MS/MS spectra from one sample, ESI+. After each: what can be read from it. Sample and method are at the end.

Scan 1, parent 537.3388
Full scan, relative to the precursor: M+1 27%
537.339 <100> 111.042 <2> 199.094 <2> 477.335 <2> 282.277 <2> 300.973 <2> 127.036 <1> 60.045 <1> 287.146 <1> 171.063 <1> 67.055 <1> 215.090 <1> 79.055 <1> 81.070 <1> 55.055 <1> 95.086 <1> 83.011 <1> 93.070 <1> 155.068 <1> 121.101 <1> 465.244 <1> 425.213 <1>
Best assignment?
Likely formula C28H50O8 ([M+Na]+, ion C28H50NaO8+). RT = 486 s CE 40.
Annotated peaks: 55.055 C4H7+; 67.055 C5H7+; 79.055 C6H7+; 81.070 C6H9+; 83.011 C2H4NaO2+; 93.070 C7H9+; 95.086 C7H11+; 111.042 C4H8NaO2+; 121.101 C9H13+; 127.036 C4H8NaO3+; 155.068 C6H12NaO3+; 171.063 C6H12NaO4+; 199.094 C8H16NaO4+; 215.090 C8H16NaO5+; 537.339 C28H50NaO8+ precursor
Structure candidates for C28H50O8 [M+Na]+, most likely first: CC(C)(C)CC(C)(C)c1ccc(OCCOCCOCCOCCOCCOCCOCCO)cc1 (49%); CCCCCC(C)(C)c1ccc(OCCOCCOCCOCCOCCOCCOCCO)cc1 (5%); other (46%)

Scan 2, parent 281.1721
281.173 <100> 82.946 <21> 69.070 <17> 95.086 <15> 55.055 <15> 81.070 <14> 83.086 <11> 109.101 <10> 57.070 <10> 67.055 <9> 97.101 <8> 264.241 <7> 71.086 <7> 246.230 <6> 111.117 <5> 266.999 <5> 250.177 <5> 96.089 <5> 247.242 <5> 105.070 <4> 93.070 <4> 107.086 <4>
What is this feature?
Likely formula C14H26O4 ([M+Na]+, ion C14H26NaO4+). The spectrum may be mixed. RT = 486 s CE 40.
Annotated peaks: 55.055 C4H7+; 57.070 C4H9+; 67.055 C5H7+; 69.070 C5H9+; 71.086 C5H11+; 81.070 C6H9+; 83.086 C6H11+; 93.070 C7H9+; 95.086 C7H11+; 97.101 C7H13+; 105.070 C8H9+; 107.086 C8H11+; 109.101 C8H13+; 111.117 C8H15+; 281.173 C14H26NaO4+ precursor

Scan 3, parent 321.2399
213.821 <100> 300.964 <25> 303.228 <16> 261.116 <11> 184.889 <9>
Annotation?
Composition C18H34NaO3+; not identified further. May be an in-source fragment. The spectrum may be mixed. RT = 486 s CE 40.

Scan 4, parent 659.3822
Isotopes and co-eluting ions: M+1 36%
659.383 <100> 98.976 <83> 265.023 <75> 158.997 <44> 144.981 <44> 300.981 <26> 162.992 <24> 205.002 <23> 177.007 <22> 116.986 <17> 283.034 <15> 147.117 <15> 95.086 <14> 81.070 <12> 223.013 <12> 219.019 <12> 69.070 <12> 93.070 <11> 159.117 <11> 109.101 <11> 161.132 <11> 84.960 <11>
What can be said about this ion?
Fragments with one fitting formula: 161.132 C12H17+, 159.117 C12H15+, 147.117 C11H15+, 109.101 C8H13+, 95.086 C7H11+, 93.070 C7H9+, 81.070 C6H9+, 69.070 C5H9+. RT = 486 s CE 40.

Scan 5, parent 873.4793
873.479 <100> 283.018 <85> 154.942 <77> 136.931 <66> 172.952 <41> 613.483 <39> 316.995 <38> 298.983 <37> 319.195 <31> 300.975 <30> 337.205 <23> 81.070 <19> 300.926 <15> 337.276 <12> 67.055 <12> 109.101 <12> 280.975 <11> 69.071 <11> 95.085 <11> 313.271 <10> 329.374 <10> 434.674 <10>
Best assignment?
Fragments with one fitting formula: 109.101 C8H13+, 95.085 C7H11+, 81.070 C6H9+, 69.071 C5H9+, 67.055 C5H7+. RT = 486 s CE 40.

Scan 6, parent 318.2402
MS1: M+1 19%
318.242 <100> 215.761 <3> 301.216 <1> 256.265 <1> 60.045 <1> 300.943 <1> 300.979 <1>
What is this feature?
Ion formula probably C18H33NNaO2+. This ion alone may not settle the call. RT = 487 s CE 40.

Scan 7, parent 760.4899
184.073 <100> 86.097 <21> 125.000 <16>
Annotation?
Ion formula probably C41H72NNaO8P+. Class: Glycerophospholipids. This scan alone may not settle the call. The spectrum may be mixed. RT = 487 s CE 40.
Annotated peaks: 86.097 C5H12N+

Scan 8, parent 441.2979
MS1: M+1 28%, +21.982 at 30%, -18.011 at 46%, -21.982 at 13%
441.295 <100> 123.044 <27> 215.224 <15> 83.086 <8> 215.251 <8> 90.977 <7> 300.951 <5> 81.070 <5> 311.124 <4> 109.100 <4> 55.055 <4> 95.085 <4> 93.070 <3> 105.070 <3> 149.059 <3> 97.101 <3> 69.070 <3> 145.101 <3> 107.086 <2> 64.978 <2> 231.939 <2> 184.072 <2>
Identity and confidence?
Fragments with one fitting formula: 145.101 C11H13+, 123.044 C7H7O2+, 107.086 C8H11+, 105.070 C8H9+, 97.101 C7H13+, 95.085 C7H11+, 93.070 C7H9+, 83.086 C6H11+, 81.070 C6H9+, 69.070 C5H9+, 55.055 C4H7+. RT = 488 s CE 40.

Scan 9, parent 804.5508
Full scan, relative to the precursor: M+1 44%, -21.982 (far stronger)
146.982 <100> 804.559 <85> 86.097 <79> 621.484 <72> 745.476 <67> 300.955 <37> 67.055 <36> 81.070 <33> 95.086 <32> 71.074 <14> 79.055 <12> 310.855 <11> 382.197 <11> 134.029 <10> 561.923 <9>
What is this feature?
Fragments with one fitting formula: 95.086 C7H11+, 86.097 C5H12N+, 81.070 C6H9+, 79.055 C6H7+, 67.055 C5H7+. Often a marker: 86.097 (leucine or isoleucine immonium); isomers are possible. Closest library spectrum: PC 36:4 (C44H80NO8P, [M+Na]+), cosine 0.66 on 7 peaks; too weak to name it. RT = 488 s CE 40.

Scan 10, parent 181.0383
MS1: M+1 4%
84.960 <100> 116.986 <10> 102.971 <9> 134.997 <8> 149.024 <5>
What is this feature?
Likely inorganic or metal-containing ion. RT = 488 s CE 40.

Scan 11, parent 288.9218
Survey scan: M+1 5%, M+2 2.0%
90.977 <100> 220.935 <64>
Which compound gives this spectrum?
Likely inorganic or metal-containing ion. RT = 489 s CE 40.

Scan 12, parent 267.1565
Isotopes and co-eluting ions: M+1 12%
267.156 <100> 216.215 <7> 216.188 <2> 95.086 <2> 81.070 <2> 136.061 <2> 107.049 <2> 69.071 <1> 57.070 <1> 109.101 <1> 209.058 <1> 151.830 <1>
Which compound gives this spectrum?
Composition C13H24NaO4+; not identified further. This scan alone may not settle the call. RT = 489 s CE 40.

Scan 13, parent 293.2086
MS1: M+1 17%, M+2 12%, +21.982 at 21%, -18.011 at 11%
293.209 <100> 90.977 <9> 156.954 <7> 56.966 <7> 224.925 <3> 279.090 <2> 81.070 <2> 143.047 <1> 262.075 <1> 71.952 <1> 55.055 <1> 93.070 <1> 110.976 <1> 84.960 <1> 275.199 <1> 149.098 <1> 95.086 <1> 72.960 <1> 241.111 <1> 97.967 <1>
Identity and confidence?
Fragments with one fitting formula: 95.086 C7H11+, 93.070 C7H9+, 81.070 C6H9+, 55.055 C4H7+. RT = 489 s CE 40.

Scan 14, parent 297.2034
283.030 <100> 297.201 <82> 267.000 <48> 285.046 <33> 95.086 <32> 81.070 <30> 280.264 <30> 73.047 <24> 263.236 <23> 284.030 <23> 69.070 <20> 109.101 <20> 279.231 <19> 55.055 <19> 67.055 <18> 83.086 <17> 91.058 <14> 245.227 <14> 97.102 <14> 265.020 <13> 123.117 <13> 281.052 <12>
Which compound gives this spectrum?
Fragments with one fitting formula: 97.102 C7H13+, 95.086 C7H11+, 83.086 C6H11+, 81.070 C6H9+, 69.070 C5H9+, 67.055 C5H7+, 55.055 C4H7+. The spectrum may be mixed. RT = 489 s CE 40.

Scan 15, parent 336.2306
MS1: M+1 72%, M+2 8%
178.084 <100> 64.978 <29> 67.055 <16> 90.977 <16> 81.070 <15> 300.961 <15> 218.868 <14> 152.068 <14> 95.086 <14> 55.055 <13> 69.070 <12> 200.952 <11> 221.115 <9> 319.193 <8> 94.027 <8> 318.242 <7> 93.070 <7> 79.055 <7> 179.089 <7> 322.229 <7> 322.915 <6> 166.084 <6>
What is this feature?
Fragments with one fitting formula: 95.086 C7H11+, 93.070 C7H9+, 81.070 C6H9+, 79.055 C6H7+, 69.070 C5H9+, 67.055 C5H7+, 55.055 C4H7+. RT = 489 s CE 40.

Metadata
Organism or sample type: Triticum aestivum
Acquired on: Thermo Q Exactive HF-X Orbitrap
This injection: strain: Zhengmai 7698; method: positive polarity, C18; extract: 80% methanol; material: grain; chromatography: Reversed phase; Thermo Hypersil GOLD C18 (100 x 2.1mm, 1.9um); cultivar: ZM7698
Data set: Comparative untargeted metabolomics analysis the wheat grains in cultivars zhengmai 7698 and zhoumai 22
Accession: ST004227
